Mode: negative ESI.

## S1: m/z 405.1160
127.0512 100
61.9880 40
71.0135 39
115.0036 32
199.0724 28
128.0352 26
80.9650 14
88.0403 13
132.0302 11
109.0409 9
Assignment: Small ions: 128.0352 C5H6NO3-, 127.0512 C5H7N2O2-, 115.0036 C4H3O4-, 109.0409 C5H5N2O-, 88.0403 C3H6NO2-, 71.0135 C3H3O2-. Ranked ion formulas (unconfirmed): C16H25N2O6S2-, score 0.52; C16H17N6O7-, score 0.24; C15H21N2O11-, score 0.16. Retention 15.9 min. Collision energy 77.

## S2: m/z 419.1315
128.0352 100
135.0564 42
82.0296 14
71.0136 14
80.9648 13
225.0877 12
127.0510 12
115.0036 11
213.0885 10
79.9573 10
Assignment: Small ions: 128.0352 C5H6NO3-, 127.0510 C5H7N2O2-, 115.0036 C4H3O4-, 82.0296 C4H4NO-, 71.0136 C3H3O2-. Ranked ion formulas (unconfirmed): C17H27N2O6S2-, score 0.44; C16H23N2O11-, score 0.24; C17H19N6O7-, score 0.22. Retention 15.7 min. Collision energy 77.

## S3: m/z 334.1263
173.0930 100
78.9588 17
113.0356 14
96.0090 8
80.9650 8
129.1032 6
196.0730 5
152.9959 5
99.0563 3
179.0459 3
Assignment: Small ions: 173.0930 C7H13N2O3-, 129.1032 C6H13N2O-, 113.0356 C4H5N2O2-, 96.0090 C4H2NO2-. Retention 15.8 min. Collision energy 77.

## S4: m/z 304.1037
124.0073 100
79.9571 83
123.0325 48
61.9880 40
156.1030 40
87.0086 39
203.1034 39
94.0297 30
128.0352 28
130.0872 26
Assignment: Small ions: 156.1030 C8H14NO2-, 130.0872 C6H12NO2-, 128.0352 C5H6NO3-, 94.0297 C5H4NO-, 87.0086 C3H3O3-. Ranked ion formulas (unconfirmed): C13H22NO3S2-, score 0.31. Retention 15.6 min. Collision energy 77.

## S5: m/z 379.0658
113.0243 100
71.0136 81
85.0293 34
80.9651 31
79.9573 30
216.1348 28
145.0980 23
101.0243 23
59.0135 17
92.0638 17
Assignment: Small ions: 145.0980 C6H13N2O2-, 113.0243 C5H5O3-, 101.0243 C4H5O3-, 85.0293 C4H5O2-, 71.0136 C3H3O2-, 59.0135 C2H3O2-. Retention 15.9 min. Collision energy 77.

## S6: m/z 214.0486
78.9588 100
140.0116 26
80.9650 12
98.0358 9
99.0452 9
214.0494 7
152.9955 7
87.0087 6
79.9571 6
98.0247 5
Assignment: Best ion formula, uncertain: C5H13NO6P-. Retention 15.8 min. Collision energy 77.

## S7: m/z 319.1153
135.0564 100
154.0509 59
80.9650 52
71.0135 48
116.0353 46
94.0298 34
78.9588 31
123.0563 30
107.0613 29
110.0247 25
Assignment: Neutral losses: C8H13NO5 to 116.0353. Small ions: 154.0509 C7H8NO3-, 123.0563 C6H7N2O-, 116.0353 C4H6NO3-, 110.0247 C5H4NO2-, 107.0613 C6H7N2-, 94.0298 C5H4NO-, 71.0135 C3H3O2-. Ranked ion formulas (unconfirmed): C13H23N2O3S2-, score 0.41. Retention 15.9 min. Collision energy 77.

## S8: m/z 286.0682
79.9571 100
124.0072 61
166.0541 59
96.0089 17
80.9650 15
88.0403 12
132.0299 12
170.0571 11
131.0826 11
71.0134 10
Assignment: Small ions: 170.0571 C6H8N3O3-, 96.0089 C4H2NO2-, 88.0403 C3H6NO2-, 71.0134 C3H3O2-. The spectrum may be mixed. Retention 15.8 min. Collision energy 77.

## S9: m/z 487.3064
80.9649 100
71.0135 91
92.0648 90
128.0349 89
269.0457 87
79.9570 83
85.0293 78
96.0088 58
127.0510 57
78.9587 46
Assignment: Small ions: 128.0349 C5H6NO3-, 127.0510 C5H7N2O2-, 96.0088 C4H2NO2-, 85.0293 C4H5O2-, 71.0135 C3H3O2-. Retention 15.7 min. Collision energy 77.

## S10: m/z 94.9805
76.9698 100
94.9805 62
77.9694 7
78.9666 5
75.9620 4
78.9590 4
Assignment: Likely inorganic or metal-containing ion. A better scan would help confirm this. Retention 15.6 min. Collision energy 77.

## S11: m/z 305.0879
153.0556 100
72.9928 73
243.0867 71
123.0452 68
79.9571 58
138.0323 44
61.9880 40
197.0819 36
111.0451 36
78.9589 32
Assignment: Small ions: 153.0556 C8H9O3-, 123.0452 C7H7O2-, 111.0451 C6H7O2-, 72.9928 C2HO3-. Ranked ion formulas (unconfirmed): C12H17O9-, score 0.87. Retention 15.7 min. Collision energy 77.

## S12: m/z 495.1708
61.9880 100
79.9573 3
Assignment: Ranked ion formulas (unconfirmed): C25H27N4O5S-, score 0.41. Retention 15.7 min. Collision energy 77.

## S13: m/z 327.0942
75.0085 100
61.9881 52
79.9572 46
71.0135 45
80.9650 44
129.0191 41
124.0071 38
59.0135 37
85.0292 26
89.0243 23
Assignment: Small ions: 89.0243 C3H5O3-, 85.0292 C4H5O2-, 75.0085 C2H3O3-, 71.0135 C3H3O2-, 59.0135 C2H3O2-. Retention 15.6 min. Collision energy 77.

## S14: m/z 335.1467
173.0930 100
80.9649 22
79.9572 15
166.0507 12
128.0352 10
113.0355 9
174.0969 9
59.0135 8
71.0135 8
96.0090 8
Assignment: Neutral losses: C6H10O5 to 173.0930. Small ions: 173.0930 C7H13N2O3-, 128.0352 C5H6NO3-, 113.0355 C4H5N2O2-, 96.0090 C4H2NO2-, 71.0135 C3H3O2-, 59.0135 C2H3O2-. Ranked ion formulas (unconfirmed): C14H27N2O3S2-, score 0.15; C14H19N6O4-, score 0.10. Retention 15.9 min. Collision energy 77.

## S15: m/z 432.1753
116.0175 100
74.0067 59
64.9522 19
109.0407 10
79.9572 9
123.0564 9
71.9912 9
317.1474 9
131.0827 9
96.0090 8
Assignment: Small ions: 131.0827 C5H11N2O2-, 123.0564 C6H7N2O-, 109.0407 C5H5N2O-, 96.0090 C4H2NO2-. Retention 15.7 min. Collision energy 77.

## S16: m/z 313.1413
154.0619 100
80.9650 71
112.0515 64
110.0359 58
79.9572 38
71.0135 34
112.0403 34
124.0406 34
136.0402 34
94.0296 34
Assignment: Small ions: 154.0619 C6H8N3O2-, 124.0406 C6H6NO2-, 112.0515 C4H6N3O-, 112.0403 C5H6NO2-, 110.0359 C4H4N3O-, 94.0296 C5H4NO-, 71.0135 C3H3O2-. Retention 15.8 min. Collision energy 77.

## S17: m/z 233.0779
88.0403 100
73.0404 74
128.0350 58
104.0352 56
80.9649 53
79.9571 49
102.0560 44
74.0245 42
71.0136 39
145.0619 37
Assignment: Neutral losses: C5H7NO3 to 104.0352. Likely formula C8H14N2O6 ([M-H]-, ion C8H13N2O6-). Likely class: Carboxylic acids and derivatives. Retention 15.7 min. Collision energy 77.
Candidates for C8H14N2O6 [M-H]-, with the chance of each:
  Ethylenediaminetriacetic acid, O=C(O)CNCCN(CC(=O)O)CC(=O)O 17%
  H-glu-ser-oh, NC(CCC(=O)O)C(=O)NC(CO)C(=O)O 5%
  other 78%

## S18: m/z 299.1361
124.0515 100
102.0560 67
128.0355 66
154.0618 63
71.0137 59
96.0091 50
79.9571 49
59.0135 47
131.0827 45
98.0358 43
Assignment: Small ions: 154.0618 C6H8N3O2-, 131.0827 C5H11N2O2-, 128.0355 C5H6NO3-, 124.0515 C5H6N3O-, 102.0560 C4H8NO2-, 96.0091 C4H2NO2-, 71.0137 C3H3O2-, 59.0135 C2H3O2-. Ranked ion formulas (unconfirmed): C12H19N4O5-, score 0.69. If right, neutral C12H20N4O5, [M-H]-. Retention 15.8 min. Collision energy 77.

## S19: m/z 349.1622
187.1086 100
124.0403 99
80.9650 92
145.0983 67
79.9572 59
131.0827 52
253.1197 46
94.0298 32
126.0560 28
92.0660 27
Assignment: Neutral losses: C6H10O5 to 187.1086. Small ions: 145.0983 C6H13N2O2-, 131.0827 C5H11N2O2-, 126.0560 C6H8NO2-, 124.0403 C6H6NO2-, 94.0298 C5H4NO-. Ranked ion formulas (unconfirmed): C15H29N2O3S2-, score 0.09. Retention 15.8 min. Collision energy 77.

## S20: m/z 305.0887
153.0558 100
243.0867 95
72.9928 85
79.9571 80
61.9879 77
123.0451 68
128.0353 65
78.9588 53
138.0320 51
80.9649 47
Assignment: Small ions: 153.0558 C8H9O3-, 128.0353 C5H6NO3-, 123.0451 C7H7O2-, 72.9928 C2HO3-. Ranked ion formulas (unconfirmed): C13H13N4O5-, score 0.34. Retention 15.7 min. Collision energy 77.

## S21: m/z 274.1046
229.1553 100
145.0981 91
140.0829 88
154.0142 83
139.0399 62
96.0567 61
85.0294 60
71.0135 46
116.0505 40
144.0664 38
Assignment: Likely formula C10H17N3O6 ([M-H]-, ion C10H16N3O6-). Retention 15.6 min. Collision energy 77.

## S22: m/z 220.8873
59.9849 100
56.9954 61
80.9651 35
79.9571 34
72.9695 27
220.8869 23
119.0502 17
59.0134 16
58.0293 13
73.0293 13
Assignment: Unknown. The spectrum may be mixed. Retention 15.9 min. Collision energy 77.

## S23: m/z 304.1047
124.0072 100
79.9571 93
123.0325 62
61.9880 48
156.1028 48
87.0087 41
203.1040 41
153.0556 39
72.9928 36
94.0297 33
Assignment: Small ions: 156.1028 C8H14NO2-, 153.0556 C8H9O3-, 94.0297 C5H4NO-, 87.0087 C3H3O3-, 72.9928 C2HO3-. Ranked ion formulas (unconfirmed): C13H22NO3S2-, score 0.63. Retention 15.6 min. Collision energy 77.

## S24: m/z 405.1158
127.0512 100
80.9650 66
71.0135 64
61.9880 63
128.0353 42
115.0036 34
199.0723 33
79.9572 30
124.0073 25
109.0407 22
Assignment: Small ions: 128.0353 C5H6NO3-, 127.0512 C5H7N2O2-, 115.0036 C4H3O4-, 109.0407 C5H5N2O-, 71.0135 C3H3O2-. Ranked ion formulas (unconfirmed): C16H25N2O6S2-, score 0.79. Retention 15.6 min. Collision energy 77.

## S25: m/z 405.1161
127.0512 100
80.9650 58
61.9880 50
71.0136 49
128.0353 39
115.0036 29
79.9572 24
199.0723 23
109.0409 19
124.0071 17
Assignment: Small ions: 128.0353 C5H6NO3-, 127.0512 C5H7N2O2-, 115.0036 C4H3O4-, 109.0409 C5H5N2O-, 71.0136 C3H3O2-. Ranked ion formulas (unconfirmed): C16H25N2O6S2-, score 0.76. Retention 15.6 min. Collision energy 77.

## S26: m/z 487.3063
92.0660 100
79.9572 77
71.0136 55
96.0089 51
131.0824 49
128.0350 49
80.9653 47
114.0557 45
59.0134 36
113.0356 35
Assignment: Small ions: 131.0824 C5H11N2O2-, 128.0350 C5H6NO3-, 114.0557 C5H8NO2-, 113.0356 C4H5N2O2-, 96.0089 C4H2NO2-, 71.0136 C3H3O2-, 59.0134 C2H3O2-. Retention 15.9 min. Collision energy 77.

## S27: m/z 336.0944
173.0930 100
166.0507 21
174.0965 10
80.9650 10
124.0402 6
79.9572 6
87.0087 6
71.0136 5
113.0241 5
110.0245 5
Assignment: Small ions: 124.0402 C6H6NO2-, 87.0087 C3H3O3-. Retention 15.8 min. Collision energy 77.

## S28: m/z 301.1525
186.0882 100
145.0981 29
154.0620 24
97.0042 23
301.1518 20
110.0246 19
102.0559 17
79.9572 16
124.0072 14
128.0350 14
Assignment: Small ions: 154.0620 C6H8N3O2-, 145.0981 C6H13N2O2-, 128.0350 C5H6NO3-, 110.0246 C5H4NO2-, 102.0559 C4H8NO2-. Retention 15.7 min. Collision energy 77.

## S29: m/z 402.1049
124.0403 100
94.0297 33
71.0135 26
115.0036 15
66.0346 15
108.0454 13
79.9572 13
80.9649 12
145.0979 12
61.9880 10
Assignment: Small ions: 145.0979 C6H13N2O2-, 124.0403 C6H6NO2-, 115.0036 C4H3O4-, 108.0454 C6H6NO-, 94.0297 C5H4NO-, 71.0135 C3H3O2-, 66.0346 C4H4N-. Ranked ion formulas (unconfirmed): C17H16N5O7-, score 0.21. Retention 15.7 min. Collision energy 77.

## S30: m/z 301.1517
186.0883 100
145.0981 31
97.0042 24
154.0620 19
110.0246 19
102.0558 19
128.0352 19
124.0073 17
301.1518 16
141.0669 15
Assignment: Small ions: 154.0620 C6H8N3O2-, 145.0981 C6H13N2O2-, 141.0669 C6H9N2O2-, 128.0352 C5H6NO3-, 110.0246 C5H4NO2-, 102.0558 C4H8NO2-. Ranked ion formulas (unconfirmed): C12H21N4O5-, score 0.64. The spectrum may be mixed. Retention 15.6 min. Collision energy 77.

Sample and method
Organism listed for the study: Mus musculus
Acquired on: Thermo Q Exactive Orbitrap
Preparation in this study: Stool homogenized in 50% acetonitrile, extracted with cold methanol containing labelled internal standards; 10 uL injected on HILIC (ZIC-pHILIC) LC-MS, Q Exactive Orbitrap, full scan with polarity switching, 85-1275 m/z; IDEOM processing.
Run details: material: Feces; chromatography: HILIC; Merck SeQuant ZIC-pHILIC (150 x 2.1mm,5um)
Title: Human to mouse microbiota transfer model demonstrates disease-modifying effects of the short-chain fatty acid biotherapy modified microbiota
Accession: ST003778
